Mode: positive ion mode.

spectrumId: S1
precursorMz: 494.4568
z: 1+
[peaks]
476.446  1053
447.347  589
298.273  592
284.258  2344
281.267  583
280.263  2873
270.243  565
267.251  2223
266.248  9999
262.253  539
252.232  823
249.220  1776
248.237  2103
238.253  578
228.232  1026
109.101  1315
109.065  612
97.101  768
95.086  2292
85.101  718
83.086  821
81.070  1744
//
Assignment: Ion C31H60NO3+, likely [M+H-H2O]+ of C31H61NO4; structure open. Observed at 8.3 min.
Annotated peaks: 476.446 C31H58NO2+ (loss of H2O); 298.273 C18H36NO2+; 284.258 C17H34NO2+; 280.263 C18H34NO+; 270.243 C16H32NO2+; 266.248 C17H32NO+; 262.253 C18H32N+; 252.232 C16H30NO+; 249.220 C17H29O+; 248.237 C17H30N+; 238.253 C16H32N+; 228.232 C14H30NO+; 109.101 C8H13+; 109.065 C7H9O+; 97.101 C7H13+; 95.086 C7H11+; 85.101 C6H13+; 83.086 C6H11+; 81.070 C6H9+

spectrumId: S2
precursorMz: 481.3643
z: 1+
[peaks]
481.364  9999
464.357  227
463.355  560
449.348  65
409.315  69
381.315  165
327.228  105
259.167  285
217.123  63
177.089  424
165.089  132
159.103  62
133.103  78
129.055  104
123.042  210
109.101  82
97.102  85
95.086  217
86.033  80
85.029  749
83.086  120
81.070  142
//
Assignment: Ion C30H50NaO3+, likely [M+Na]+ of C30H50O3; structure open. Another ion of the same compound would help confirm this. Observed at 8.3 min.
Annotated peaks: 481.364 C30H50NaO3+ precursor; 463.355 C30H48NaO2+ (loss of H2O); 327.228 C20H32NaO2+; 259.167 C15H24NaO2+; 217.123 C14H17O2+; 177.089 C9H14NaO2+; 165.089 C8H14NaO2+; 129.055 C6H9O3+; 123.042 C5H8NaO2+; 109.101 C8H13+; 97.102 C7H13+; 95.086 C7H11+; 85.029 C4H5O2+; 83.086 C6H11+; 81.070 C6H9+

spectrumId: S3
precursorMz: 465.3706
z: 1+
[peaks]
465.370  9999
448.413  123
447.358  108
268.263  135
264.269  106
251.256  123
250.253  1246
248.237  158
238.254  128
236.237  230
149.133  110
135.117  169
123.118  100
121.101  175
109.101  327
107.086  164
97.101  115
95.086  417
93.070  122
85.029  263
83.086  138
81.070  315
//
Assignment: Tentative formulas, best first: C27H49N2O4+ (score 0.74, explains 92%). Top candidate: [M+H]+ of C27H48N2O4. Assuming C27H49N2O4+: fragments: 447.358 C27H47N2O3+, 268.263 C17H34NO+, 264.269 C18H34N+, 250.253 C17H32N+, 248.237 C17H30N+, 238.254 C16H32N+, 236.237 C16H30N+, 109.101 C8H13+, 107.086 C8H11+, 97.101 C7H13+, 95.086 C7H11+, 93.070 C7H9+, 85.029 C4H5O2+, 83.086 C6H11+, 81.070 C6H9+. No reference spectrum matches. Observed at 8.3 min.

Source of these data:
The study covers: Homo sapiens, Propionibacterium acnes
Mass spectrometer: Q Exactive
Preparation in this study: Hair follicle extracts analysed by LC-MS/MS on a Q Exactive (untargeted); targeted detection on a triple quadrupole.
Material: hair follicle extract
Dataset: hair follicles propimycin detection
Tags: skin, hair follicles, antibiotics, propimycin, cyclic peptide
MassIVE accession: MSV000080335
